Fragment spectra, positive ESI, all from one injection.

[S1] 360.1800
small peaks (<15%) | 360.181 [C20H26NO5+ (precursor)]
mid-size peaks (15-50%) | 105.033 [C7H5O+]; 343.154 [C20H23O5+ (NH3 lost)]
big peaks (>50%) | 163.075 [C10H11O2+ (C10H15NO3 lost)]
Which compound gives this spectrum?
Tentatively Di(propylene glycol) dibenzoate, CC(COCC(C)OC(=O)c1ccccc1)OC(=O)c1ccccc1 or a related isomer (C20H22O5, [M+NH4]+). Estimated probability 0.58. tR 61 s.
Ranked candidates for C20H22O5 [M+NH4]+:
Di(propylene glycol) dibenzoate, CC(COCC(C)OC(=O)c1ccccc1)OC(=O)c1ccccc1 40%
3-(3-benzoyloxypropoxy)propyl benzoate, O=C(OCCCOCCCOC(=O)c1ccccc1)c1ccccc1 8%
2-(2-benzoyloxypropoxy)propyl benzoate, CC(COC(=O)c1ccccc1)OCC(C)OC(=O)c1ccccc1 4%
2-(1-benzoyloxypropan-2-yloxy)propyl benzoate, CC(COC(=O)c1ccccc1)OC(C)COC(=O)c1ccccc1 3%
not listed 45%

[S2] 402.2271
small peaks (<15%) | 235.133 [C14H19O3+ (C9H13NO2 lost)]; 367.187
mid-size peaks (15-50%) | 385.198 [C23H29O5+ (NH3 lost)]; 402.222 [C23H32NO5+ (precursor)]
big peaks (>50%) | 133.064 [C9H9O+]; 251.127 [C14H19O4+ (C9H13NO lost)]
Identity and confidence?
Tentative composition C23H32NO5+. Estimated probability 0.67. tR 61 s.

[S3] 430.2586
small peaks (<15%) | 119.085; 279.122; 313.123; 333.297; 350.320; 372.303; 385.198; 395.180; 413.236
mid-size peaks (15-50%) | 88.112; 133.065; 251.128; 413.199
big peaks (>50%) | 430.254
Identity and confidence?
Losses from the precursor: C2H7N to 385.198. Small ions: 119.085 C9H11+, 88.112 C5H14N+. No formula scored well. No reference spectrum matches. tR 62 s.

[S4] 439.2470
small peaks (<15%) | 111.043 [C6H7O2+]; 133.064 [C9H9O+]; 229.120; 263.134; 305.180; 338.209
big peaks (>50%) | 119.085 [C9H11+]; 261.111 [C15H17O4+ (C12H18O lost)]; 439.247 [C27H35O5+ (precursor)]
Which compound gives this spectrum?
Tentative composition C27H35O5+. Estimated probability 0.57. tR 62 s.

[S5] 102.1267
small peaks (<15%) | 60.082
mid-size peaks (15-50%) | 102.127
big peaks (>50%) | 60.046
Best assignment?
Tentative composition C6H16N+. tR 63 s.

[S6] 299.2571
small peaks (<15%) | 57.072; 81.070 [C6H9+]; 95.082; 123.116 [C9H15+ (C9H20O3 lost)]; 130.938; 161.134; 179.139; 243.066; 245.231; 253.252 [C17H33O+ (CH2O2 lost)]; 263.233
mid-size peaks (15-50%) | 186.999; 299.258 [C18H35O3+ (precursor)]
big peaks (>50%) | 281.248 [C18H33O2+ (H2O lost)]
What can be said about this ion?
Likely formula C18H34O3 ([M+H]+, ion C18H35O3+). This scan alone may not settle the call. Estimated probability 0.77. tR 63 s.
Ranked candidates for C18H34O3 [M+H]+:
10-Oxooctadecanoic acid, CCCCCCCCC(=O)CCCCCCCCC(=O)O 12%
12-Oxooctadecanoic acid, CCCCCCC(=O)CCCCCCCCCCC(=O)O 6%
4-Oxooctadecanoic acid, CCCCCCCCCCCCCCC(=O)CCC(=O)O 3%
not listed 79%

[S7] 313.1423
small peaks (<15%) | 239.069 [C15H11O3+ (C4H10O lost)]
mid-size peaks (15-50%) | 205.085 [C12H13O3+ (C7H8O lost)]; 313.142 [C19H21O4+ (precursor)]
big peaks (>50%) | 91.055 [C7H7+]; 149.023 [C8H5O3+ (C11H16O lost)]
Annotation?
Likely Benzyl butyl phthalate, CCCCOC(=O)c1ccccc1C(=O)OCc1ccccc1 or a close isomer (C19H20O4, [M+H]+). Estimated probability 0.72. tR 64 s.
Ranked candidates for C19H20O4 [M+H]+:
Benzyl butyl phthalate, CCCCOC(=O)c1ccccc1C(=O)OCc1ccccc1 72%
not listed 28%

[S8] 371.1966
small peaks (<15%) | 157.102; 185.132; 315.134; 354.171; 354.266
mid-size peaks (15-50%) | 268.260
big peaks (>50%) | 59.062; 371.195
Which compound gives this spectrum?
Tentative composition C21H27N2O4+. This ion alone may not settle the call. tR 64 s.

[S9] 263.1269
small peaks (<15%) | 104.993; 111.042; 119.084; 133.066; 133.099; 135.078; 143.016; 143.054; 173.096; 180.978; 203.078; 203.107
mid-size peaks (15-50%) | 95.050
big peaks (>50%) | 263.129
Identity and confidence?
Composition C15H19O4+; not identified further. This scan alone may not settle the call. tR 66 s.

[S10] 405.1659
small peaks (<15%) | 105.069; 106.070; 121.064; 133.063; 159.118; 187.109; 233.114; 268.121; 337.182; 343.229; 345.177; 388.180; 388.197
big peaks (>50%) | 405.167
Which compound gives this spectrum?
Composition C23H26NaO5+; not identified further. This ion alone may not settle the call. tR 67 s.

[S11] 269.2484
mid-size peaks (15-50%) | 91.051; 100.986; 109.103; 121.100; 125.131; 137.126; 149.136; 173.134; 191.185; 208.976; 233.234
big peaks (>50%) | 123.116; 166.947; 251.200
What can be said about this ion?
Small ions: 123.116 C9H15+. No formula scored well. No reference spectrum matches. tR 68 s.

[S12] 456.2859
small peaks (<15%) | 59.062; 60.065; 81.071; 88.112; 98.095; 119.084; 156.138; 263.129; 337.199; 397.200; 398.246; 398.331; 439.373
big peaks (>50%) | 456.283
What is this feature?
Small ions: 98.095 C6H12N+, 88.112 C5H14N+. No formula scored well. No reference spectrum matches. tR 69 s.

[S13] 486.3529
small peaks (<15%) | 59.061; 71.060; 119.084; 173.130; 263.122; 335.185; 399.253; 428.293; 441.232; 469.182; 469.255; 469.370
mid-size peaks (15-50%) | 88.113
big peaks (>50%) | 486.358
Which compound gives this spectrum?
Small ions: 88.113 C5H14N+, 71.060 C3H7N2+. No formula scored well. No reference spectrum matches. tR 70 s.

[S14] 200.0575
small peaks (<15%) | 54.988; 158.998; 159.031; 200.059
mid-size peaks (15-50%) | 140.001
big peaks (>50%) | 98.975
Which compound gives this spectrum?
Probably not a sample metabolite as such: calcium adduct ion, CaC7H14NO3+. Estimated probability 0.58. tR 71 s.

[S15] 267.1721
small peaks (<15%) | 80.975; 133.064; 164.952; 231.213; 249.183; 249.202
mid-size peaks (15-50%) | 155.046 [C4H12O4P+ (C8H16 lost)]; 211.108 [C8H20O4P+ from *OP(=O)(OCCCC)OCCCC]
big peaks (>50%) | 98.983 [H4O4P+ (C12H24 lost)]; 267.173 [C12H28O4P+ (precursor)]
What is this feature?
Likely Tributyl phosphate, CCCCOP(=O)(OCCCC)OCCCC (C12H27O4P, [M+H]+). Class: Organic phosphoric acids and derivatives. This scan alone may not settle the call. Estimated probability 0.72. tR 71 s.
Ranked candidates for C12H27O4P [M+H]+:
Tributyl phosphate, CCCCOP(=O)(OCCCC)OCCCC 72%
Triisobutyl phosphate, CC(C)COP(=O)(OCC(C)C)OCC(C)C 5%
not listed 23%

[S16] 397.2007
small peaks (<15%) | 101.023 [C4H5O3+]; 107.085 [C8H11+]; 129.054 [C6H9O3+]; 133.064 [C9H9O+]; 145.101 [C11H13+]; 149.095 [C10H13O+]; 157.100 [C12H13+]; 171.116 [C13H15+]; 199.111 [C14H15O+ (C10H14O4 lost)]
mid-size peaks (15-50%) | 119.085 [C9H11+]; 135.080 [C9H11O+]; 207.101 [C12H15O3+ (C12H14O2 lost)]; 263.126 [C15H19O4+ (C9H10O lost)]
big peaks (>50%) | 397.201 [C24H29O5+ (precursor)]
What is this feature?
Tentative composition C24H29O5+. Estimated probability 0.58. tR 71 s.
Ranked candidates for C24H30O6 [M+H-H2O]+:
Dimethyldibenzylidene sorbitol, Cc1ccc(C2OC3COC(c4ccc(C)c(C)c4)OC3C(C(O)CO)O2)cc1C 10%
Cc1cc(C)cc(C2OC3COC(c4cc(C)cc(C)c4)OC3C(C(O)CO)O2)c1 3%
not listed 87%

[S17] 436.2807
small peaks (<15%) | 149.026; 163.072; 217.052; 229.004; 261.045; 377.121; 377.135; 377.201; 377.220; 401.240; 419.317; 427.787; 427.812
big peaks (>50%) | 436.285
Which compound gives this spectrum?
Losses from the precursor: H2O + NH3 to 401.240. No formula scored well. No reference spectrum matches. tR 71 s.

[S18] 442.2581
small peaks (<15%) | 88.113 [C5H14N+]; 119.086 [C9H11+]; 133.063; 135.081; 144.100; 145.047; 199.114; 207.102 [C12H15O3+]; 383.283
mid-size peaks (15-50%) | 85.029 [C4H5O2+]; 263.128 [C15H19O4+ (C11H17NO lost)]
big peaks (>50%) | 397.200 [C24H29O5+ (C2H7N lost)]; 442.258 [C26H36NO5+ (precursor)]
Best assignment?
Tentative composition C26H36NO5+. This ion alone may not settle the call. Estimated probability 0.59. tR 72 s.

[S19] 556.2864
small peaks (<15%) | 185.080 [C9H13O4+]; 266.148; 397.146 [C20H24NNaO6+•]; 398.152; 414.154; 496.172; 496.299
mid-size peaks (15-50%) | 257.139 [C13H21O5+]; 273.134; 371.228; 380.149; 415.271 [C25H37NO4+•]; 522.283
big peaks (>50%) | 556.286 [C29H43NNaO8+ (precursor)]
Identity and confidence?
Tentative composition C29H43NNaO8+. This ion alone may not settle the call. Estimated probability 0.71. tR 72 s.

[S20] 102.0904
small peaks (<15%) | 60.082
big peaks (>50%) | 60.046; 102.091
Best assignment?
Tentative composition C5H12NO+. tR 73 s.

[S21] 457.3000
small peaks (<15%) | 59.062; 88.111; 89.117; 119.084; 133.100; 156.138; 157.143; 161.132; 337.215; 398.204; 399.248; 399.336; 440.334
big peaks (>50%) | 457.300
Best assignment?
Small ions: 161.132 C12H17+, 156.138 C9H18NO+, 88.111 C5H14N+. No formula scored well. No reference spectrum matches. tR 74 s.

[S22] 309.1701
small peaks (<15%) | 99.042; 105.071 [C8H9+]; 131.082; 141.090 [C8H13O2+ (C9H12O3 lost)]; 151.092; 159.115 [C12H15+ (C5H10O5 lost)]; 187.110 [C13H15O+ (C4H10O4 lost)]; 201.090; 291.261
mid-size peaks (15-50%) | 292.253; 309.172 [C17H25O5+ (precursor)]
big peaks (>50%) | 133.062; 231.100 [C14H15O3+ (C3H10O2 lost)]; 249.111 [C14H17O4+ (C3H8O lost)]
Annotation?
Tentative composition C17H25O5+. This scan alone may not settle the call. Estimated probability 0.73. tR 76 s.

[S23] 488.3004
small peaks (<15%) | 135.079 [C9H11O+]; 177.124; 231.099 [C14H15O3+]; 281.139 [C15H21O5+]; 291.159 [C17H23O4+ (C11H19NO2 lost)]; 309.169 [C17H25O5+ (C11H17NO lost)]; 425.235; 471.333
mid-size peaks (15-50%) | 119.084 [C9H11+]; 133.063 [C9H9O+]; 249.111 [C14H17O4+]; 415.212 [C24H31O6+ (C4H11N lost)]; 471.273 [C28H39O6+ (NH3 lost)]
big peaks (>50%) | 488.299 [C28H42NO6+ (precursor)]
Annotation?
Tentative composition C28H42NO6+. Estimated probability 0.89. tR 77 s.

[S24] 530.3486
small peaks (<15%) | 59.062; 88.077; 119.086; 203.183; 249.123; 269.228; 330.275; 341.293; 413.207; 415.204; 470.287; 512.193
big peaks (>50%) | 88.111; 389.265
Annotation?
Small ions: 119.086 C9H11+, 88.111 C5H14N+. No formula scored well. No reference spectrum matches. tR 77 s.

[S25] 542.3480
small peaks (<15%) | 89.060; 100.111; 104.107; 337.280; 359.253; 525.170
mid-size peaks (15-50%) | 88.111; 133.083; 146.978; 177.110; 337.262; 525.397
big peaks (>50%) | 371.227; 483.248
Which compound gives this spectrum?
Small ions: 104.107 C5H14NO+, 100.111 C6H14N+, 89.060 C4H9O2+, 88.111 C5H14N+. No formula scored well. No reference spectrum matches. tR 78 s.

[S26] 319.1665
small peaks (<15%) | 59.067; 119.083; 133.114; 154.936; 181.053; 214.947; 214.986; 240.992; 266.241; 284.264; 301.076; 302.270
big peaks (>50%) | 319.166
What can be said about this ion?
Composition C20H24NaO2+; not identified further. This ion alone may not settle the call. tR 79 s.

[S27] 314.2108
small peaks (<15%) | 91.054 [C7H7+]; 149.020; 191.105; 249.164 [C19H21+ (CH7NO2 lost)]; 261.163 [C20H21+ (2 H2O + NH3 lost)]; 261.223; 279.228
mid-size peaks (15-50%) | 279.172 [C20H23O+ (H2O + NH3 lost)]; 297.243; 314.210 [C20H28NO2+ (precursor)]
big peaks (>50%) | 119.085 [C9H11+ (C11H17NO2 lost)]
Annotation?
Likely formula C20H24O2 ([M+NH4]+, ion C20H28NO2+). Estimated probability 0.78. tR 81 s.

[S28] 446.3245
big peaks (>50%) | 387.248 [C22H36NaO4+ (C3H9N lost)]; 446.324 [C25H45NNaO4+ (precursor)]
What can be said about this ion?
A weak lead: CAR 18:2, C25H45NO4, [M+Na]+. This scan alone may not settle the call. Estimated probability 0.68. tR 82 s.

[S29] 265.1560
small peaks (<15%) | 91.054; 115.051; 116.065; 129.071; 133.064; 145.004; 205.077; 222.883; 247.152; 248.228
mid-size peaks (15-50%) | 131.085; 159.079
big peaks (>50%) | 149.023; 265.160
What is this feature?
Small ions: 131.085 C10H11+, 91.054 C7H7+. Ranked ion formulas (unconfirmed): C14H21N2O3+ (score 0.14, explains 55%). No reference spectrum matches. tR 83 s.

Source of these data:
Species: Mus musculus
Strain: C57BL/6
Time: 24 weeks of age
Material: sciatic nerve
Treatment: high-fat diet, diet reversed to control
Title: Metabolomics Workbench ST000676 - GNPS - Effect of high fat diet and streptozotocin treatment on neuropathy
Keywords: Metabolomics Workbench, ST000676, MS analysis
